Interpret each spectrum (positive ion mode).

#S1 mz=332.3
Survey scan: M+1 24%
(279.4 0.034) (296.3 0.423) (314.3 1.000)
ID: Ion formula probably C19H42NO3+. This spectrum alone may not be enough to confirm it. RT 4193 s. CE 35.

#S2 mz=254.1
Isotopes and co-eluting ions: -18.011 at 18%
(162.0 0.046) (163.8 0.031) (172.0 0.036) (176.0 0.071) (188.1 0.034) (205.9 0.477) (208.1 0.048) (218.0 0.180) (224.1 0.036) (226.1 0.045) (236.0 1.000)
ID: Ion formula probably C12H16NO5+. This spectrum alone may not be enough to confirm it. RT 4208 s. CE 35.

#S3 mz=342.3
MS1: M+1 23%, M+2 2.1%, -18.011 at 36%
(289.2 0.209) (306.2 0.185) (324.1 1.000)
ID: Ion formula probably C20H40NO3+. This spectrum alone may not be enough to confirm it. RT 4236 s. CE 35.

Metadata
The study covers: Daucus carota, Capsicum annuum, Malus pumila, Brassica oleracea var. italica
Instrument: LTQ-FT (Thermo Fisher Scientific)
Run details: tissue: peeled bulb; organism: Allium cepa; isolate: KDRI2022_SE62_KP012
Data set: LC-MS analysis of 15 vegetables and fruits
